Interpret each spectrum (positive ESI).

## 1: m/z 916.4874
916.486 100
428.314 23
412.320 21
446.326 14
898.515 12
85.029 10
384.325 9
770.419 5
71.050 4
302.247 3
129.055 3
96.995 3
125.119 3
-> By mass alone: 129.055 C6H9O3+, 85.029 C4H5O2+. Formula: undetermined. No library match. It comes off at 477 s.

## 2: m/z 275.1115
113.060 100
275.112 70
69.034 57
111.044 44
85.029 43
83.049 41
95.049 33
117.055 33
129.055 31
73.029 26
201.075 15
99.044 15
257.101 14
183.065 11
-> Best ion formula, uncertain: C12H19O7+. It comes off at 506 s.
Annotated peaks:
- 275.112: C12H19O7+ (precursor)
- 257.101: C12H17O6+
- 201.075: C9H13O5+
- 183.065: C9H11O4+
- 129.055: C6H9O3+
- 117.055: C5H9O3+
- 113.060: C6H9O2+
- 111.044: C6H7O2+
- 99.044: C5H7O2+
- 95.049: C6H7O+
- 85.029: C4H5O2+
- 83.049: C5H7O+
- 73.029: C3H5O2+
- 69.034: C4H5O+

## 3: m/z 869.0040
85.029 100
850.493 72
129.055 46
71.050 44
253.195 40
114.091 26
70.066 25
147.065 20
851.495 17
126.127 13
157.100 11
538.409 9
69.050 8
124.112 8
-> By mass alone: 147.065 C6H11O4+, 129.055 C6H9O3+, 126.127 C8H16N+, 124.112 C8H14N+, 114.091 C6H12NO+, 85.029 C4H5O2+. Formula: undetermined. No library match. It comes off at 508 s.

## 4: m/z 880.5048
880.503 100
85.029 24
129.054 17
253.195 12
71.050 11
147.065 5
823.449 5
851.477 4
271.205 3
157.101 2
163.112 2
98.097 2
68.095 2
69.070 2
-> Best ion formula, uncertain: C46H74NO15+. It comes off at 526 s.
Annotated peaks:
- 880.503: C46H74NO15+ (precursor)
- 851.477: C45H71O15+
- 271.205: C19H27O+
- 253.195: C19H25+
- 163.112: C11H15O+
- 157.101: C12H13+
- 147.065: C6H11O4+
- 129.054: C6H9O3+
- 98.097: C6H12N+
- 85.029: C4H5O2+
- 71.050: C4H7O+
- 69.070: C5H9+

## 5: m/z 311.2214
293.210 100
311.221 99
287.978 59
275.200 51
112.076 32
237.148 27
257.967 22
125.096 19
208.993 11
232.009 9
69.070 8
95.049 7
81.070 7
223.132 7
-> Ion C18H31O4+, likely [M+H]+ of C18H30O4; structure open. It comes off at 528 s.
Annotated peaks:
- 311.221: C18H31O4+ (precursor)
- 293.210: C18H29O3+
- 275.200: C18H27O2+
- 237.148: C14H21O3+
- 223.132: C13H19O3+
- 125.096: C8H13O+
- 95.049: C6H7O+
- 81.070: C6H9+
- 69.070: C5H9+

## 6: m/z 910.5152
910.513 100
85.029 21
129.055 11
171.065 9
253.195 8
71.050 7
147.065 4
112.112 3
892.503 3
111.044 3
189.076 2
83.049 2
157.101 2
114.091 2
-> Best ion formula, uncertain: C47H76NO16+. It comes off at 530 s.
Ranked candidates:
- CC(=O)OC1CC(C)CN2C3CC4C5CC=C6CC(OC7OC(CO)C(OC8OC(C)C(O)C(O)C8O)C(O)C7OC7OC(C)C(O)C(O)C7O)CCC6(C)C5CCC4(C)C3C(C)C12 as [M+H]+ 9%
- Cc1c(CCC(C)COC2OC(CO)C(O)C(O)C2O)ccc2c1C1(C)CCC3C(CC=C4CC(OC5OC(CO)C(O)C(O)C5OC5OC(C)C(O)C(O)C5O)CCC43C)C1C2 as [M+NH4]+ 4%
- other 87%
Annotated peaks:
- 910.513: C47H76NO16+ (precursor)
- 892.503: C47H74NO15+
- 253.195: C19H25+
- 189.076: C8H13O5+
- 171.065: C8H11O4+
- 157.101: C12H13+
- 147.065: C6H11O4+
- 129.055: C6H9O3+
- 114.091: C6H12NO+
- 112.112: C7H14N+
- 111.044: C6H7O2+
- 85.029: C4H5O2+
- 83.049: C5H7O+
- 71.050: C4H7O+

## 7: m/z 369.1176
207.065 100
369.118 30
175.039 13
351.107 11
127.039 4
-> [M+H-H2O]+ of C17H22O10; a weak lead is Sinapoylhexoside, COc1cc(C=CC(=O)OC2OC(CO)C(O)C(O)C2O)cc(OC)c1O or something close to it. It comes off at 538 s.
Ranked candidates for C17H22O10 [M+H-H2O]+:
- Sinapoylhexoside, COc1cc(C=CC(=O)OC2OC(CO)C(O)C(O)C2O)cc(OC)c1O 20%
- COc1cc(C=CC(=O)OC(C=O)C(O)C(O)C(O)CO)cc(OC)c1O 7%
- COc1cc(C=CC(=O)OC2C(O)OC(CO)C(O)C2O)cc(OC)c1O (in silico) 3%
- other 70%
Annotated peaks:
- 369.118: C17H21O9+ (precursor)
- 351.107: C17H19O8+
- 207.065: C11H11O4+
- 175.039: C10H7O3+
- 127.039: C6H7O3+

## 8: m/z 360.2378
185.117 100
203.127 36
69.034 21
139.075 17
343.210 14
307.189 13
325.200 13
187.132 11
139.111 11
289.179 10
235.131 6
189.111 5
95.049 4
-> Ion C18H34NO6+, likely [M+NH4]+ of C18H30O6; structure open. A better scan would help confirm this. It comes off at 540 s.
Annotated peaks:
- 325.200: C18H29O5+
- 289.179: C18H25O3+
- 203.127: C10H19O4+
- 189.111: C9H17O4+
- 187.132: C10H19O3+
- 185.117: C10H17O3+
- 139.111: C9H15O+
- 139.075: C8H11O2+
- 95.049: C6H7O+
- 69.034: C4H5O+

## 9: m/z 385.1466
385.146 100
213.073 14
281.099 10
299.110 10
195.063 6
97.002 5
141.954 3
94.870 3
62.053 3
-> [M+Na]+ of C16H26O9, probably CC(O)CC(=O)OC(C)CC(=O)OC(C)CC(=O)OC(C)CC(=O)O. It comes off at 543 s.
Ranked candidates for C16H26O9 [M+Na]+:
- CC(O)CC(=O)OC(C)CC(=O)OC(C)CC(=O)OC(C)CC(=O)O 76%
- other 24%
Annotated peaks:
- 385.146: C16H26NaO9+ (precursor)
- 299.110: C12H20NaO7+
- 281.099: C12H18NaO6+
- 213.073: C8H14NaO5+
- 195.063: C8H12NaO4+

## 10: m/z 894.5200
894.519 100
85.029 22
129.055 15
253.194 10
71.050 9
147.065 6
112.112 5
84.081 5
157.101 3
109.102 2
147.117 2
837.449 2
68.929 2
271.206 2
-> Best ion formula, uncertain: C47H76NO15+. It comes off at 544 s.
Annotated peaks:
- 894.519: C47H76NO15+ (precursor)
- 253.194: C19H25+
- 157.101: C12H13+
- 147.117: C11H15+
- 147.065: C6H11O4+
- 129.055: C6H9O3+
- 112.112: C7H14N+
- 109.102: C8H13+
- 85.029: C4H5O2+
- 84.081: C5H10N+
- 71.050: C4H7O+

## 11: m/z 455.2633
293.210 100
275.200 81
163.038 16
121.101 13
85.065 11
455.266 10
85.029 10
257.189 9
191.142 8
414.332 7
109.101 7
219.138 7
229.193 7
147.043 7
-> Ion C24H39O8+, likely [M+H]+ of C24H38O8; structure open. It comes off at 548 s.
Annotated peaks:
- 455.266: C24H39O8+ (precursor)
- 293.210: C18H29O3+
- 275.200: C18H27O2+
- 257.189: C18H25O+
- 219.138: C14H19O2+
- 191.142: C13H19O+
- 163.038: C9H7O3+
- 121.101: C9H13+
- 109.101: C8H13+
- 85.065: C5H9O+
- 85.029: C4H5O2+

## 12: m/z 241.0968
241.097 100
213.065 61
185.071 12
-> [M+H]+ of C14H12N2O2; best candidate, uncertain: CCOC(=O)c1cc2c(cn1)[nH]c1ccccc12. It comes off at 551 s.
Ranked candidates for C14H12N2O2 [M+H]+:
- CCOC(=O)c1cc2c(cn1)[nH]c1ccccc12 62%
- 1-Ethoxycarbonyl-beta-carboline, CCOC(=O)c1nccc2c1[nH]c1ccccc12 19%
- other 19%
Annotated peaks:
- 241.097: C14H13N2O2+ (precursor)
- 213.065: C12H9N2O2+
- 185.071: C11H9N2O+

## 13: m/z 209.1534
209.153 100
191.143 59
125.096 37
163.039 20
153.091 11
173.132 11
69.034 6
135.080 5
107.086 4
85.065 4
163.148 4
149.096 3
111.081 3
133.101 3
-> Ion C13H21O2+, likely [M+H]+ of C13H20O2; structure open. It comes off at 566 s.
Annotated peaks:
- 209.153: C13H21O2+ (precursor)
- 191.143: C13H19O+
- 173.132: C13H17+
- 163.148: C12H19+
- 153.091: C9H13O2+
- 149.096: C10H13O+
- 135.080: C9H11O+
- 133.101: C10H13+
- 125.096: C8H13O+
- 111.081: C7H11O+
- 107.086: C8H11+
- 85.065: C5H9O+
- 69.034: C4H5O+

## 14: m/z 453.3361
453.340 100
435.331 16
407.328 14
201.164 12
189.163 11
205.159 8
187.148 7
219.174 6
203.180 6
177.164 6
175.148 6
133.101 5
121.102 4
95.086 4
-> By mass alone: 133.101 C10H13+, 95.086 C7H11+. Formula: undetermined. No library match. It comes off at 567 s.

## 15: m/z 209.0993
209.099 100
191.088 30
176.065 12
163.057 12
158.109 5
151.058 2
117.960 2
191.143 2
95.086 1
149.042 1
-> Best ion formula, uncertain: C12H17OS+. The call may need more than this one scan. It comes off at 599 s.
Annotated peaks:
- 209.099: C12H17OS+ (precursor)
- 191.088: C12H15S+
- 176.065: C11H12S+•
- 163.057: C10H11S+
- 158.109: C12H14+•
- 151.058: C9H11S+
- 149.042: C9H9S+
- 95.086: C7H11+

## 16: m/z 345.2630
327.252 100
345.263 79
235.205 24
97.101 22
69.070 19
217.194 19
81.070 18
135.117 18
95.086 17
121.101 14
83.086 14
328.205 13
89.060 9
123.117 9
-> Tentatively the lipid MG 16:1;O (C19H36O5, [M+H]+). It comes off at 605 s.
Annotated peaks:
- 345.263: C19H37O5+ (precursor)
- 327.252: C19H35O4+
- 235.205: C16H27O+
- 217.194: C16H25+
- 135.117: C10H15+
- 123.117: C9H15+
- 121.101: C9H13+
- 97.101: C7H13+
- 95.086: C7H11+
- 83.086: C6H11+
- 81.070: C6H9+
- 69.070: C5H9+

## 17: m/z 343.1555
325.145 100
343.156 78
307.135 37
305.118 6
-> Precursor loses H2O to 325.145, 2 H2O to 307.135. Formula: undetermined. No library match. It comes off at 644 s.

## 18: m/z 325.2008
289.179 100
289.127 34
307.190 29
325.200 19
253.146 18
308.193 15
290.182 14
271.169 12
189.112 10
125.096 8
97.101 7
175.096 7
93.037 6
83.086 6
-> Best ion formula, uncertain: C18H29O5+. It comes off at 679 s.
Annotated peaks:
- 325.200: C18H29O5+ (precursor)
- 307.190: C18H27O4+
- 289.179: C18H25O3+
- 271.169: C18H23O2+
- 189.112: C9H17O4+
- 175.096: C8H15O4+
- 125.096: C8H13O+
- 97.101: C7H13+
- 83.086: C6H11+

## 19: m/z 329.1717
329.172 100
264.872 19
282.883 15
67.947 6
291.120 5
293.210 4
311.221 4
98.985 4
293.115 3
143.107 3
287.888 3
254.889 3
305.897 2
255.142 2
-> The ion is C18H26NaO4+. Another ion of the same compound would help confirm this. It comes off at 680 s.

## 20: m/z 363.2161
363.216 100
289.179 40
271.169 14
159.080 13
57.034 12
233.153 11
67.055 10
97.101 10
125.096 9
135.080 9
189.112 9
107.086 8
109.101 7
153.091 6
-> Best ion formula, uncertain: C21H31O5+. It comes off at 686 s.
Annotated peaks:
- 363.216: C21H31O5+ (precursor)
- 289.179: C18H25O3+
- 271.169: C18H23O2+
- 233.153: C15H21O2+
- 189.112: C9H17O4+
- 159.080: C11H11O+
- 153.091: C9H13O2+
- 135.080: C9H11O+
- 125.096: C8H13O+
- 109.101: C8H13+
- 107.086: C8H11+
- 97.101: C7H13+
- 67.055: C5H7+
- 57.034: C3H5O+

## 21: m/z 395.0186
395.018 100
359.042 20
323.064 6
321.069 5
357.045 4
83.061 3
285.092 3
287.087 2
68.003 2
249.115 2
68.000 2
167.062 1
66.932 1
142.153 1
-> Precursor loses HCl to 359.042. By mass alone: 83.061 C4H7N2+. Formula: undetermined. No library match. It comes off at 692 s.

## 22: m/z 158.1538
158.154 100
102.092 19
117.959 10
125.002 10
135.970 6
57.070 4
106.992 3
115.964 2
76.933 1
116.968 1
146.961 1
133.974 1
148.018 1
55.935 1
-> Ion C9H20NO+, likely [M+H]+ of C9H19NO; structure open. It comes off at 712 s.

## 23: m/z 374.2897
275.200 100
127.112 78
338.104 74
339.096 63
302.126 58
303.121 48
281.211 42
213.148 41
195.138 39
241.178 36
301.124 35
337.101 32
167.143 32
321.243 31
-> Best ion formula, uncertain: C20H40NO5+. It comes off at 727 s.
Annotated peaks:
- 321.243: C20H33O3+
- 281.211: C17H29O3+
- 275.200: C18H27O2+
- 213.148: C12H21O3+
- 195.138: C12H19O2+
- 167.143: C11H19O+
- 127.112: C8H15O+

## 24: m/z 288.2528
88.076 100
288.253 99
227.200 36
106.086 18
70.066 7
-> [M+H]+ of C16H33NO3; a weak lead is Lauryl diethanolamide, CCCCCCCCCCCC(=O)N(CCO)CCO or something close to it. It comes off at 760 s.
Ranked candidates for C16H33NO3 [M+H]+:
- Lauryl diethanolamide, CCCCCCCCCCCC(=O)N(CCO)CCO 61%
- 2-(2-hydroxyethylamino)ethyl dodecanoate, CCCCCCCCCCCC(=O)OCCNCCO 6%
- other 33%
Annotated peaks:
- 288.253: C16H34NO3+ (precursor)
- 227.200: C14H27O2+
- 106.086: C4H12NO2+
- 88.076: C4H10NO+
- 70.066: C4H8N+

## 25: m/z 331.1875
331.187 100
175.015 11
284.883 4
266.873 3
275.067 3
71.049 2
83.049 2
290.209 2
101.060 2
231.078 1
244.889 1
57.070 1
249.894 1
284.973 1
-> The ion is C18H28NaO4+. Another ion of the same compound would help confirm this. It comes off at 791 s.

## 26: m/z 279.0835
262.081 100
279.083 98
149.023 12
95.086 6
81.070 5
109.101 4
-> Ion C12H16NaO6+, likely [M+Na]+ of C12H16O6; structure open. It comes off at 811 s.
Annotated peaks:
- 279.083: C12H16NaO6+ (precursor)
- 262.081: C12H15NaO5+•
- 149.023: C8H5O3+
- 109.101: C8H13+
- 95.086: C7H11+
- 81.070: C6H9+

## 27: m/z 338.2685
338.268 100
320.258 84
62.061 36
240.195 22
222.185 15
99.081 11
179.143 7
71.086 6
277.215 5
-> Likely the lipid NAE 18:3;O (C20H35NO3, [M+H]+). It comes off at 819 s.
Annotated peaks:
- 338.268: C20H36NO3+ (precursor)
- 320.258: C20H34NO2+
- 240.195: C14H26NO2+
- 222.185: C14H24NO+
- 179.143: C12H19O+
- 99.081: C6H11O+
- 71.086: C5H11+
- 62.061: C2H8NO+

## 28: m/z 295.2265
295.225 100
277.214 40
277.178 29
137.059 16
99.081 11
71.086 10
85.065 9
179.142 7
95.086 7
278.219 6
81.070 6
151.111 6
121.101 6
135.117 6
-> Ion C18H31O3+, likely [M+H]+ of C18H30O3; structure open. It comes off at 851 s.
Annotated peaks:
- 295.225: C18H31O3+ (precursor)
- 179.142: C12H19O+
- 151.111: C10H15O+
- 137.059: C8H9O2+
- 135.117: C10H15+
- 121.101: C9H13+
- 99.081: C6H11O+
- 95.086: C7H11+
- 85.065: C5H9O+
- 81.070: C6H9+
- 71.086: C5H11+

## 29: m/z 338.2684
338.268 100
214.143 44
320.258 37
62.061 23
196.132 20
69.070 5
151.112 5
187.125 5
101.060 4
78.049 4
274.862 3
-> Tentatively the lipid NAE 18:3;O (C20H35NO3, [M+H]+). It comes off at 859 s.
Annotated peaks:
- 338.268: C20H36NO3+ (precursor)
- 320.258: C20H34NO2+
- 214.143: C11H20NO3+
- 196.132: C11H18NO2+
- 151.112: C10H15O+
- 101.060: C5H9O2+
- 69.070: C5H9+
- 62.061: C2H8NO+

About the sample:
Source: Solanum swartzianum
Acquired on: Q Exactive Plus
Preparation in this study: Herbarium plant material extracted; LC-MS/MS on Q Exactive Plus in positive mode.
Method: positive mode, Q Exactive Plus
Material: herbarium plant specimen
Project: RFA Herbarium Solanum samples 2018
MassIVE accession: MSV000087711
